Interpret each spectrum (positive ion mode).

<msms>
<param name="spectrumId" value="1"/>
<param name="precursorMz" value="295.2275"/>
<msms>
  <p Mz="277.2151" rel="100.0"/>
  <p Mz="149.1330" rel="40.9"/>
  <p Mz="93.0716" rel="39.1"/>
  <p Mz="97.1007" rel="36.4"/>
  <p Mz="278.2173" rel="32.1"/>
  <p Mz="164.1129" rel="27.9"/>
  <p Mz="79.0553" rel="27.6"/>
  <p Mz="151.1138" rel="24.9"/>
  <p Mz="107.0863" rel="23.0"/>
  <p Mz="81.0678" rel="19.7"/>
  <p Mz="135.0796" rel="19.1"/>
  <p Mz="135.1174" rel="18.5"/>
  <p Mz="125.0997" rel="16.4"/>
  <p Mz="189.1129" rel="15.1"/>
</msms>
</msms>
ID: Best ion formula, uncertain: C18H31O3+. Much of the strong signal is not assigned to this ion. Eluted at 3.5 min.

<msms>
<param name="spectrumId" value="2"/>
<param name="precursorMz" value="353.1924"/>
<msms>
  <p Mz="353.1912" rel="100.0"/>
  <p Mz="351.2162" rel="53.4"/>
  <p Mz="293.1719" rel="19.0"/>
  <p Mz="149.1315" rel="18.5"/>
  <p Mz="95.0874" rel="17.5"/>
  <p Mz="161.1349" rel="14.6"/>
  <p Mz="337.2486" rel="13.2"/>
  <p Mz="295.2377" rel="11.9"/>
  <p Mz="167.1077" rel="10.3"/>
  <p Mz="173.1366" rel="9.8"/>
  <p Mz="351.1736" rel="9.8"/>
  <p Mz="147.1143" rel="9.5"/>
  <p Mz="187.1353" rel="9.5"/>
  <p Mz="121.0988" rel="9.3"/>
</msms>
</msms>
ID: Neutral losses: C2H4O2 to 293.1719. Formula: undetermined. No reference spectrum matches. Eluted at 3.9 min.

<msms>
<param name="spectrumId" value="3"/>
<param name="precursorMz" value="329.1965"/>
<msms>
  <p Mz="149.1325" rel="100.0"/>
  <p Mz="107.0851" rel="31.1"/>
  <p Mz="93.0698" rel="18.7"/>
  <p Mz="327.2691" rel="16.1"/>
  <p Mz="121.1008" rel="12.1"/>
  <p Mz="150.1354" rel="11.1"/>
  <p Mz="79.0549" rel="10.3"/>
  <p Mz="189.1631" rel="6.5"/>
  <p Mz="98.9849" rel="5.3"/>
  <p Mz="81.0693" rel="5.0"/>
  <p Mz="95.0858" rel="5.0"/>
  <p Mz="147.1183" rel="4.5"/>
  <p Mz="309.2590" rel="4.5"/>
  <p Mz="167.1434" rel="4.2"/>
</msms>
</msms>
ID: C17H29O6+; most likely C17H28O6 as [M+H]+. No structure assigned. Class: Carboxylic acids and derivatives. Estimated probability 0.86. Eluted at 3.5 min.
Annotated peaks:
- 79.0549: C6H7+
- 81.0693: C6H9+
- 93.0698: C7H9+
- 95.0858: C7H11+
- 107.0851: C8H11+
- 121.1008: C9H13+
- 149.1325: C11H17+
- 167.1434: C11H19O+
- 189.1631: C14H21+

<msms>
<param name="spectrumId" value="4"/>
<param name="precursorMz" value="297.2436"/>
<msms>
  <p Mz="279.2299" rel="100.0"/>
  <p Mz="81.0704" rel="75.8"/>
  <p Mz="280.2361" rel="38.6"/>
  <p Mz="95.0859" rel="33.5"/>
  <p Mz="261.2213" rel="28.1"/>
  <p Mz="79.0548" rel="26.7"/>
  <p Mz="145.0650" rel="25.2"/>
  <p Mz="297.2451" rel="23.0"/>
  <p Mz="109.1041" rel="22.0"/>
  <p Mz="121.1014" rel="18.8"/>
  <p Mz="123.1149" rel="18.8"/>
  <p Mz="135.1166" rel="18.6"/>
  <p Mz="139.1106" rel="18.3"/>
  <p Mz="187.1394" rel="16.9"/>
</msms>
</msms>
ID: Best ion formula, uncertain: C18H33O3+. This scan alone may not settle the call. Eluted at 3.8 min.

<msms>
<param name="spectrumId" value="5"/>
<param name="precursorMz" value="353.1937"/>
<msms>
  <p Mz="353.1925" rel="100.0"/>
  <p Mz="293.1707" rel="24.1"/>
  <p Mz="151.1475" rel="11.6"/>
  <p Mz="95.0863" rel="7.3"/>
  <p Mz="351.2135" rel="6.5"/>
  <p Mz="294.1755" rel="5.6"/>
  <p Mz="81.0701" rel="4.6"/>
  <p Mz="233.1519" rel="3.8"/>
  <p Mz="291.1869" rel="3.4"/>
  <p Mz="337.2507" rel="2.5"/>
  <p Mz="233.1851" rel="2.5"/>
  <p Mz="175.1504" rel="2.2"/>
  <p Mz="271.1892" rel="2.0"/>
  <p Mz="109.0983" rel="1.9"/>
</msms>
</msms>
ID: Best ion formula, uncertain: C17H30NaO6+. This scan alone may not settle the call. Eluted at 3.9 min.

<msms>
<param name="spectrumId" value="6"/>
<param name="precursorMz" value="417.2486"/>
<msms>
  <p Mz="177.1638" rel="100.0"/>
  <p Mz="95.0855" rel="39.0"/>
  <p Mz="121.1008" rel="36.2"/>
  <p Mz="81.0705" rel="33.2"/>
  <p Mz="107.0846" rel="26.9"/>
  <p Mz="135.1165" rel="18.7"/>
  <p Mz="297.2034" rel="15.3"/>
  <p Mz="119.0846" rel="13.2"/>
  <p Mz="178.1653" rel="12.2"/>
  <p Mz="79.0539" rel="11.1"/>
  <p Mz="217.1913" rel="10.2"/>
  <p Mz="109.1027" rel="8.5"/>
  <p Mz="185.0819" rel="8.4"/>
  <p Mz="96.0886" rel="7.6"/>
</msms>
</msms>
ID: Best ion formula, uncertain: C21H37O8+. This ion alone may not settle the call. Estimated probability 0.72. Eluted at 3.9 min.
Annotated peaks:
- 79.0539: C6H7+
- 81.0705: C6H9+
- 95.0855: C7H11+
- 121.1008: C9H13+
- 135.1165: C10H15+
- 177.1638: C13H21+
- 185.0819: C9H13O4+

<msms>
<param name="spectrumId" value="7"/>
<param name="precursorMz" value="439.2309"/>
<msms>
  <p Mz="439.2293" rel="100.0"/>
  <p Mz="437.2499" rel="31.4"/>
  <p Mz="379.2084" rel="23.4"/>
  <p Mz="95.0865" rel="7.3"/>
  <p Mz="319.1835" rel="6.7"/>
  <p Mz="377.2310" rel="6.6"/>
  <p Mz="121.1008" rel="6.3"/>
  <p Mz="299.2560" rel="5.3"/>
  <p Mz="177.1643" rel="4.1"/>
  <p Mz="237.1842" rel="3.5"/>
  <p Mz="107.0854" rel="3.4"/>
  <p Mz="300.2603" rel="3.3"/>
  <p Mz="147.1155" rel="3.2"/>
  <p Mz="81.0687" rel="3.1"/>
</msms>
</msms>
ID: Best ion formula, uncertain: C21H36NaO8+. This scan alone may not settle the call. Estimated probability 0.78. Eluted at 3.9 min.
Annotated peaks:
- 95.0865: C7H11+
- 107.0854: C8H11+
- 121.1008: C9H13+
- 177.1643: C13H21+
- 237.1842: C15H25O2+
- 377.2310: C20H34NaO5+ (loss of CH2O3)
- 379.2084: C19H32NaO6+ (loss of C2H4O2)
- 439.2293: C21H36NaO8+ precursor

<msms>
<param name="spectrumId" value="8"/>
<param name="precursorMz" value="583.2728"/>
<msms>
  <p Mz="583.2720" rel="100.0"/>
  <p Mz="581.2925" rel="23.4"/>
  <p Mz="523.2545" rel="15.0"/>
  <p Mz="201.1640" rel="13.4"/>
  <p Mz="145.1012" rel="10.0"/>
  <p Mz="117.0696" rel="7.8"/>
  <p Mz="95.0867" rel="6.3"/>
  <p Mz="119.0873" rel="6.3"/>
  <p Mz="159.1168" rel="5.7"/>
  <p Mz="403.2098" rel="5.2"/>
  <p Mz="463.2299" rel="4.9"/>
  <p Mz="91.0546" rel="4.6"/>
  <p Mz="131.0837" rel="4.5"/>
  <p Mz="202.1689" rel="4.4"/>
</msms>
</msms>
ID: Best ion formula, uncertain: C27H44NaO12+. This scan alone may not settle the call. Estimated probability 0.74. Eluted at 3.7 min.
Annotated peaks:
- 91.0546: C7H7+
- 117.0696: C9H9+
- 145.1012: C11H13+
- 159.1168: C12H15+
- 201.1640: C15H21+
- 403.2098: C21H32NaO6+
- 463.2299: C23H36NaO8+
- 523.2545: C27H39O10+ (loss of H5NaO2)
- 583.2720: C27H44NaO12+ precursor

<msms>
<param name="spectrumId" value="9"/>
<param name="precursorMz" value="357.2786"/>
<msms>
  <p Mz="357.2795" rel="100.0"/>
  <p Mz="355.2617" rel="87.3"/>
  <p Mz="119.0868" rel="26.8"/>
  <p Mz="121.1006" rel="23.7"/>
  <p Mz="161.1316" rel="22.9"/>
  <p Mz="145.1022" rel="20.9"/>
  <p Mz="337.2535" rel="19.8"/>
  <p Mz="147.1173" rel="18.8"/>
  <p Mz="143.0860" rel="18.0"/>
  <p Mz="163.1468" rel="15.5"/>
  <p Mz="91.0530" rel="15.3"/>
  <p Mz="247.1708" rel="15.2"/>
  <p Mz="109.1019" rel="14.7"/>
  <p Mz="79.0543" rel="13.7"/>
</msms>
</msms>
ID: The ion is C24H37O2+. Eluted at 3.7 min.

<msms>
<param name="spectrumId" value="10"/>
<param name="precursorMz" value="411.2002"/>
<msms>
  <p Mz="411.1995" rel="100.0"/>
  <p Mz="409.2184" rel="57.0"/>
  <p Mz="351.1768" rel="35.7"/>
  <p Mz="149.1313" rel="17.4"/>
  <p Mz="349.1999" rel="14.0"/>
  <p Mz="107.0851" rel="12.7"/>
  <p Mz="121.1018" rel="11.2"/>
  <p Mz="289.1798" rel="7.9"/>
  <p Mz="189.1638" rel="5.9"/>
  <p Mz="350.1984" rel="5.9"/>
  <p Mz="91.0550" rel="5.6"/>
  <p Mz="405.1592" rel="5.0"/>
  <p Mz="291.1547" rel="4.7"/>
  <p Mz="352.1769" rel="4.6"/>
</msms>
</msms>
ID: C19H32NaO8+; most likely C19H32O8 as [M+Na]+. No structure assigned. Estimated probability 0.87. Eluted at 3.5 min.
Annotated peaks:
- 91.0550: C7H7+
- 107.0851: C8H11+
- 121.1018: C9H13+
- 189.1638: C14H21+
- 289.1798: C18H25O3+
- 349.1999: C18H30NaO5+ (loss of CH2O3)
- 351.1768: C17H28NaO6+ (loss of C2H4O2)
- 411.1995: C19H32NaO8+ precursor

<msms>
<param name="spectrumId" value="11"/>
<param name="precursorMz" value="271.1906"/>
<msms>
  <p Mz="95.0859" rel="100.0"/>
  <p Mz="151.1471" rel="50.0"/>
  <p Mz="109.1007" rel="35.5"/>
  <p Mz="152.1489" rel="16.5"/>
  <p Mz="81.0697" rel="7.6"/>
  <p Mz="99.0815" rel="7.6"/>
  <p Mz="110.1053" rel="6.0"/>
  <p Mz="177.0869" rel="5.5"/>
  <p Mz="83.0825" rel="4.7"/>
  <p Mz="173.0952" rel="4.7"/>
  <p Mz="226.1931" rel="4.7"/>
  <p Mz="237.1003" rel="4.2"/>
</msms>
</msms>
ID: C15H27O4+; most likely C15H26O4 as [M+H]+. No structure assigned. This scan alone may not settle the call. Estimated probability 0.84. Eluted at 3.9 min.
Annotated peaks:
- 81.0697: C6H9+
- 95.0859: C7H11+
- 99.0815: C6H11O+
- 109.1007: C8H13+
- 173.0952: C12H13O+ (loss of C3H14O3)

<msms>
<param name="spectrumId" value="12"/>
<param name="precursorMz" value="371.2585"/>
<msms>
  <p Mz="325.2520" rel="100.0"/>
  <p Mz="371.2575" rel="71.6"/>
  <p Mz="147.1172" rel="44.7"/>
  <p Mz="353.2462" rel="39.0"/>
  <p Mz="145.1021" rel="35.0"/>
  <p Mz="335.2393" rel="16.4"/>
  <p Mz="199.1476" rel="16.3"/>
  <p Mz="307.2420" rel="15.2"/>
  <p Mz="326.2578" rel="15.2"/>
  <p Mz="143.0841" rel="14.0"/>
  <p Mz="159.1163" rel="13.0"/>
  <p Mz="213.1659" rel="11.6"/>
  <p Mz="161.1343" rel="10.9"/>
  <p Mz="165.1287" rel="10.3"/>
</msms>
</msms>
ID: The ion is C24H35O3+. This scan alone may not settle the call. Estimated probability 0.98. Eluted at 3.6 min.
Ranked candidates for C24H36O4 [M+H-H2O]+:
- 0.33 3,12-Diketocholanic acid, CC(CCC(=O)O)C1CCC2C3CCC4CC(=O)CCC4(C)C3CC(=O)C12C
- 0.03 3,6-Diketocholanic acid, CC(CCC(=O)O)C1CCC2C3CC(=O)C4CC(=O)CCC4(C)C3CCC12C
- 0.03 3,7-Diketocholanic acid, CC(CCC(=O)O)C1CCC2C3C(=O)CC4CC(=O)CCC4(C)C3CCC12C
- 0.61 not listed
Annotated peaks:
- 145.1021: C11H13+
- 147.1172: C11H15+
- 159.1163: C12H15+
- 199.1476: C15H19+
- 307.2420: C23H31+ (loss of CH2O2 + H2O)
- 325.2520: C23H33O+ (loss of CH2O2)
- 371.2575: C24H35O3+ precursor

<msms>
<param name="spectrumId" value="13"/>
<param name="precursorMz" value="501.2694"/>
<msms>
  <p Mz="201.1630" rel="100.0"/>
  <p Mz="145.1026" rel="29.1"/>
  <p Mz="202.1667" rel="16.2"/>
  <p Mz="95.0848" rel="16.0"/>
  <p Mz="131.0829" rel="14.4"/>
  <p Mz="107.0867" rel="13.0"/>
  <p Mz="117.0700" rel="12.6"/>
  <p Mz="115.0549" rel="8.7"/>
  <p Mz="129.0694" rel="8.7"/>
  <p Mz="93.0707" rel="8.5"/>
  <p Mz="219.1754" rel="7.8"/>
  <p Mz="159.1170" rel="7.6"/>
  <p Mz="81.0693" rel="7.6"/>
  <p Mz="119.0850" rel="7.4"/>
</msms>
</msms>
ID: C25H41O10+; most likely C25H40O10 as [M+H]+. No structure assigned. Estimated probability 0.79. Eluted at 3.7 min.
Annotated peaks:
- 81.0693: C6H9+
- 93.0707: C7H9+
- 95.0848: C7H11+
- 115.0549: C9H7+
- 117.0700: C9H9+
- 119.0850: C9H11+
- 129.0694: C10H9+
- 159.1170: C12H15+
- 201.1630: C15H21+
- 219.1754: C15H23O+

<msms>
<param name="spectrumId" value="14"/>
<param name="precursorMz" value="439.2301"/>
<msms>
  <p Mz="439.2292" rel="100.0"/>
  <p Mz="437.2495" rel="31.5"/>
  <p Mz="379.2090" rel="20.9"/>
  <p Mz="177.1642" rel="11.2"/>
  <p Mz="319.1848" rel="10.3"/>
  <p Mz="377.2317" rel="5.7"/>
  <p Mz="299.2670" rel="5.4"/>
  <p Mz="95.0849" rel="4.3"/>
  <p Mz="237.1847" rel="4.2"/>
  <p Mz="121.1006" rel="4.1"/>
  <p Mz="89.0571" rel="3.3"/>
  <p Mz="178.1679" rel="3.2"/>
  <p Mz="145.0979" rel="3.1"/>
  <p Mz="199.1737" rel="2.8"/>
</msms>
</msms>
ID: Best ion formula, uncertain: C21H36NaO8+. This scan alone may not settle the call. Eluted at 3.9 min.

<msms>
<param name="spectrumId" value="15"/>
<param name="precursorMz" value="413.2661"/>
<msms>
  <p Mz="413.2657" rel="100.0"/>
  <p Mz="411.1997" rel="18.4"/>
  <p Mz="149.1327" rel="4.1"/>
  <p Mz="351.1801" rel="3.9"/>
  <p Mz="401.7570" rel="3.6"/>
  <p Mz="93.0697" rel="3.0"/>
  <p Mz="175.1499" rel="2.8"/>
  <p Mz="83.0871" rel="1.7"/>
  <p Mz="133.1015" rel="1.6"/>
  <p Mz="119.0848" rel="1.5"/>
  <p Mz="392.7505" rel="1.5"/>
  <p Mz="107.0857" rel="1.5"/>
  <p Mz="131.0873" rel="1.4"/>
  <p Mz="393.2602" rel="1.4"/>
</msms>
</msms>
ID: The ion is C24H38NaO4+. This ion alone may not settle the call. Eluted at 3.5 min.

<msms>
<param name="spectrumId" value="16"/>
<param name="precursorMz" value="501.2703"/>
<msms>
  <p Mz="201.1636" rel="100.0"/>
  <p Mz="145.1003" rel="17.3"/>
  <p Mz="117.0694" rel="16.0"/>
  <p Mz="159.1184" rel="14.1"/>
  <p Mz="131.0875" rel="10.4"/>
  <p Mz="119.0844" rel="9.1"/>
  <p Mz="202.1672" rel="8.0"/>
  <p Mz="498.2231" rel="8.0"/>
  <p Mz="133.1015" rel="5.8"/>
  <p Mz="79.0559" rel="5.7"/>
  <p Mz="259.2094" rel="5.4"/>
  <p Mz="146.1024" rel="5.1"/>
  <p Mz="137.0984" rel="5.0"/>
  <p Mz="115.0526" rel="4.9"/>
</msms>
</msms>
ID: Best ion formula, uncertain: C25H41O10+. This scan alone may not settle the call. Estimated probability 0.78. Eluted at 3.8 min.
Annotated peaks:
- 117.0694: C9H9+
- 133.1015: C10H13+
- 145.1003: C11H13+
- 201.1636: C15H21+

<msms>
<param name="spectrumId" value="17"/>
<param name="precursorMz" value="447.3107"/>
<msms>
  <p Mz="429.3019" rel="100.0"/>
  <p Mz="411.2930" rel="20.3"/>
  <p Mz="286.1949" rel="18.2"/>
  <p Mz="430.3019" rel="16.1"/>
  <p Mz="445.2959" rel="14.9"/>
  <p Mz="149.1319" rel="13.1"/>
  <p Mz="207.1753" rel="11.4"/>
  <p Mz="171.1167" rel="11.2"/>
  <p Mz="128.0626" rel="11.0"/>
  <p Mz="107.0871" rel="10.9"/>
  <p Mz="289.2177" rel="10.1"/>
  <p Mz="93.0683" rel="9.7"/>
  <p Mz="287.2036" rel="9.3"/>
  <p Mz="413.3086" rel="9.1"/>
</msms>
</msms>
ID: C27H43O5+; most likely C27H42O5 as [M+H]+. No structure assigned. Eluted at 3.5 min.

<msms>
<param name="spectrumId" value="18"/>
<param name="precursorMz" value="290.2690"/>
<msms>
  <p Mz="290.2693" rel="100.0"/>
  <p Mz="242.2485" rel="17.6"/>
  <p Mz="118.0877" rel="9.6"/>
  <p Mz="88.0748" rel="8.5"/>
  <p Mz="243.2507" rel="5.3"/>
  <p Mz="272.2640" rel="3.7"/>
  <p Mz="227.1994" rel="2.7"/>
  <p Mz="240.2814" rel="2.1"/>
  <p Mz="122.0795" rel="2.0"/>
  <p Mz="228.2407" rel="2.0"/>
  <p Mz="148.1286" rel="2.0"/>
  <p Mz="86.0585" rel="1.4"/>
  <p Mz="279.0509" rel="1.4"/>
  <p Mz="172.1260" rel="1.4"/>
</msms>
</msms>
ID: The ion is C16H36NO3+. This scan alone may not settle the call. Eluted at 3.9 min.

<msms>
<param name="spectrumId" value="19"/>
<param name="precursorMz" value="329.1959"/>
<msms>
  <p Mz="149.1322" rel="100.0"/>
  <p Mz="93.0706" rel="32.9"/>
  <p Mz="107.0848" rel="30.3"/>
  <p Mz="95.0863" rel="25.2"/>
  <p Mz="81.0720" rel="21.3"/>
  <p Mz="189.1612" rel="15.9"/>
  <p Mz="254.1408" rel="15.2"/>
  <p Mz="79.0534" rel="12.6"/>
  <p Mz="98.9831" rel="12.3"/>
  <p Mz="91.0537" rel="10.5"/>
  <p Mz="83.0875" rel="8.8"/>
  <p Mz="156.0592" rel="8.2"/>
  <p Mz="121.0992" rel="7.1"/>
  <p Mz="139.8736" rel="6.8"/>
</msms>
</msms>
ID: C17H29O6+; most likely C17H28O6 as [M+H]+. No structure assigned. Class: Carboxylic acids and derivatives. This scan alone may not settle the call. Estimated probability 0.84. Eluted at 3.5 min.
Annotated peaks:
- 79.0534: C6H7+
- 91.0537: C7H7+
- 93.0706: C7H9+
- 95.0863: C7H11+
- 107.0848: C8H11+
- 149.1322: C11H17+

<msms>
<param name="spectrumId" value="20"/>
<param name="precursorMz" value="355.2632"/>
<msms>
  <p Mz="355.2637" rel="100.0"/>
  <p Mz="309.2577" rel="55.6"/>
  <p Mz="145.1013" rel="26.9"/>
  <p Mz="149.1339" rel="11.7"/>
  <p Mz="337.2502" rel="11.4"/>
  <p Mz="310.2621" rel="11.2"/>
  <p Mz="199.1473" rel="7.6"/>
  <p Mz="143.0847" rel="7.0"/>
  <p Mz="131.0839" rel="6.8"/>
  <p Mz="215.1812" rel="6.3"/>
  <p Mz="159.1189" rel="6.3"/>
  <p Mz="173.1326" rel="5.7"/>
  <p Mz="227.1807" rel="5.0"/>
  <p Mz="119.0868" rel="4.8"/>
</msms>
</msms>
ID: Best ion formula, uncertain: C24H35O2+. This scan alone may not settle the call. Estimated probability 0.86. Eluted at 3.5 min.
Annotated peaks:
- 143.0847: C11H11+
- 145.1013: C11H13+
- 173.1326: C13H17+
- 199.1473: C15H19+
- 309.2577: C23H33+ (loss of CH2O2)
- 355.2637: C24H35O2+ precursor

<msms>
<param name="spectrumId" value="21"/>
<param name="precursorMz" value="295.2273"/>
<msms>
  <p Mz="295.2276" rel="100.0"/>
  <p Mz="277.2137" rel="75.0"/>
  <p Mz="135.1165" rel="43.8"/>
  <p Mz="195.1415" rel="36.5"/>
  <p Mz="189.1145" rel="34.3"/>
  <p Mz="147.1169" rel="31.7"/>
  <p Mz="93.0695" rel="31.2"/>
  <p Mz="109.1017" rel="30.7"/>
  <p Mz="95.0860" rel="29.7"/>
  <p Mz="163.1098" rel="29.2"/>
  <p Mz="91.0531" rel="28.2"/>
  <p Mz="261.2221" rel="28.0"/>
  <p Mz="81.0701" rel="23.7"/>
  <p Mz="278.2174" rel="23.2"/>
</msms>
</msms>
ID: The ion is C18H31O3+. Eluted at 3.7 min.

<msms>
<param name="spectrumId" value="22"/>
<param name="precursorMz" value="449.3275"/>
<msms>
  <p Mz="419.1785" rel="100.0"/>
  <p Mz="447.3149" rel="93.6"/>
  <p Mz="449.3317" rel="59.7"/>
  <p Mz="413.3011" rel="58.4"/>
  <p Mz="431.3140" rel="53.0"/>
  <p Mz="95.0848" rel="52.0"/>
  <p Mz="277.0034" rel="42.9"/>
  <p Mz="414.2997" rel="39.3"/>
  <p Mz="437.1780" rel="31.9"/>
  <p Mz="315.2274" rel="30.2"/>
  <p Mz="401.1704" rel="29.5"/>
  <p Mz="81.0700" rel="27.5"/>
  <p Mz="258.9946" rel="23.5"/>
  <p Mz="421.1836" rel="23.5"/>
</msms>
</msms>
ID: Low-mass fragments fit 81.0700 C6H9+. Formula: undetermined. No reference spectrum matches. Eluted at 3.7 min.

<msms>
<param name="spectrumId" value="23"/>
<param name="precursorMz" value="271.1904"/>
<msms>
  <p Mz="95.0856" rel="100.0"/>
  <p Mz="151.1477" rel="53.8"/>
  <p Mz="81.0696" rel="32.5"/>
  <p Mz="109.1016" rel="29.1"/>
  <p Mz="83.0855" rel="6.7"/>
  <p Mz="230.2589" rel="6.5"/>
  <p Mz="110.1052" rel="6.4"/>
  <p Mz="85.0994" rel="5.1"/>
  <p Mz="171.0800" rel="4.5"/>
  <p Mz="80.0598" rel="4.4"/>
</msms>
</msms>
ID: C15H27O4+; most likely C15H26O4 as [M+H]+. No structure assigned. Estimated probability 0.87. Eluted at 3.9 min.
Annotated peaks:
- 81.0696: C6H9+
- 83.0855: C6H11+
- 95.0856: C7H11+
- 109.1016: C8H13+
- 151.1477: C11H19+

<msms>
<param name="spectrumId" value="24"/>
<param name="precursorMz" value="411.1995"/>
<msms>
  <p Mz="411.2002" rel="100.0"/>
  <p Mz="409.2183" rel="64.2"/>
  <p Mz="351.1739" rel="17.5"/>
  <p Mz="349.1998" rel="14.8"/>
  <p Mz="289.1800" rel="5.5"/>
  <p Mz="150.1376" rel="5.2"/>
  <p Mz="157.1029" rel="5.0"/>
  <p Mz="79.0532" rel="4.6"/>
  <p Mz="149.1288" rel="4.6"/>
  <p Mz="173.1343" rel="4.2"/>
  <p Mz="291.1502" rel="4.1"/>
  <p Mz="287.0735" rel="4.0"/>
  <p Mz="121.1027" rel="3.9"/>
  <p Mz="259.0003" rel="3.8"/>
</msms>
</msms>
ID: The ion is C19H32NaO8+. This scan alone may not settle the call. Eluted at 3.5 min.

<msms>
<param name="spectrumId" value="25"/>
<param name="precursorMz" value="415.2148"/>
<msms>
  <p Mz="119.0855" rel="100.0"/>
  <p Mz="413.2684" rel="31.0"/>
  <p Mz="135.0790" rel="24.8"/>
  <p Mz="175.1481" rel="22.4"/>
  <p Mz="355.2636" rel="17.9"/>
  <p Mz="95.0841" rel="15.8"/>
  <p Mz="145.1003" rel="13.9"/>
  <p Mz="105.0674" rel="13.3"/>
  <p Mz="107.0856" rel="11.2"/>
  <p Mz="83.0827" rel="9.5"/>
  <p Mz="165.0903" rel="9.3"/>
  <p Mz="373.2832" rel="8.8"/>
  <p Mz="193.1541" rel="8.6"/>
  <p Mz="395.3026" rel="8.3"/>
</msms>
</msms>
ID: Best ion formula, uncertain: C24H32ClN2O2+. This scan alone may not settle the call. Estimated probability 0.80. Eluted at 3.7 min.
Annotated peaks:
- 107.0856: C8H11+
- 119.0855: C9H11+
- 145.1003: C11H13+
- 165.0903: C10H13O2+
- 175.1481: C13H19+

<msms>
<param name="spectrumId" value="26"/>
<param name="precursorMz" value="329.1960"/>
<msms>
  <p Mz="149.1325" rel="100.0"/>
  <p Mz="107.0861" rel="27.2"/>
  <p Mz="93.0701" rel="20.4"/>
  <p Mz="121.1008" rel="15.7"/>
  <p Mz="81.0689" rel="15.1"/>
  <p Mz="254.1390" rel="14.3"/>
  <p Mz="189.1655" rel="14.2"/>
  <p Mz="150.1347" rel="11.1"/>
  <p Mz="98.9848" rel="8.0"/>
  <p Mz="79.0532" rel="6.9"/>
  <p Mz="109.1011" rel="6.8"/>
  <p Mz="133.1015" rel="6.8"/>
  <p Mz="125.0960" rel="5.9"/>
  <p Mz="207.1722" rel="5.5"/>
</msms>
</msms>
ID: C17H29O6+; most likely C17H28O6 as [M+H]+. No structure assigned. Class: Carboxylic acids and derivatives. Estimated probability 0.86. Eluted at 3.5 min.
Annotated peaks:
- 93.0701: C7H9+
- 107.0861: C8H11+
- 109.1011: C8H13+
- 121.1008: C9H13+
- 125.0960: C8H13O+
- 133.1015: C10H13+
- 149.1325: C11H17+

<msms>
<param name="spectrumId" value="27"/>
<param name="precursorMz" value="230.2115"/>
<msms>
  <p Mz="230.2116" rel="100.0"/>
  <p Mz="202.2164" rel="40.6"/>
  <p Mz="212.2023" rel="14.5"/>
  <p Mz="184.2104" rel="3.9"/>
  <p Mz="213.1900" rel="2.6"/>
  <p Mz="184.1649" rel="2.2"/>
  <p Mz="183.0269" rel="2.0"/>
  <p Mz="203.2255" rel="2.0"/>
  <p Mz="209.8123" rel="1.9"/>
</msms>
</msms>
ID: C13H28NO2+; most likely C13H27NO2 as [M+H]+. No structure assigned. This scan alone may not settle the call. Estimated probability 0.88. Eluted at 3.7 min.
Annotated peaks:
- 202.2164: C12H28NO+ (loss of CO)
- 230.2116: C13H28NO2+ precursor

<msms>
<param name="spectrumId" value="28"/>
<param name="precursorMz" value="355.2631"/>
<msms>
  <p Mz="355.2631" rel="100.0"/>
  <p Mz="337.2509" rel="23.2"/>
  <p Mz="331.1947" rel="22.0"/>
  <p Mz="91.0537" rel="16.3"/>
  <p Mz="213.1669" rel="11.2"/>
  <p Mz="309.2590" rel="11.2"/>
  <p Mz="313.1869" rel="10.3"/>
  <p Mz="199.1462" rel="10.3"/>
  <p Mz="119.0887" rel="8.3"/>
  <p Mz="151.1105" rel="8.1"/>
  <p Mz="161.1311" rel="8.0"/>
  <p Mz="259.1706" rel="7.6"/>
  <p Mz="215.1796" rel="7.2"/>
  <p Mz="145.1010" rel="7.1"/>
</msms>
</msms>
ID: The ion is C24H35O2+. Eluted at 3.5 min.

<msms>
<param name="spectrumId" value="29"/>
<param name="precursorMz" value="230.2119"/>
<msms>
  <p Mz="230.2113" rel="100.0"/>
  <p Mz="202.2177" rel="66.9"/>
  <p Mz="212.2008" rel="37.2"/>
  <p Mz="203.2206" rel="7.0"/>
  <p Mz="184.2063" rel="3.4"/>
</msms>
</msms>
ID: C13H28NO2+; most likely C13H27NO2 as [M+H]+. No structure assigned. Eluted at 3.7 min.

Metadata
Organism or sample type: Homo sapiens
Acquired on: maXis
Material: feces (swab extract)
Extract: 90% ethanol
Dataset: AMG 500 09202016
Tags: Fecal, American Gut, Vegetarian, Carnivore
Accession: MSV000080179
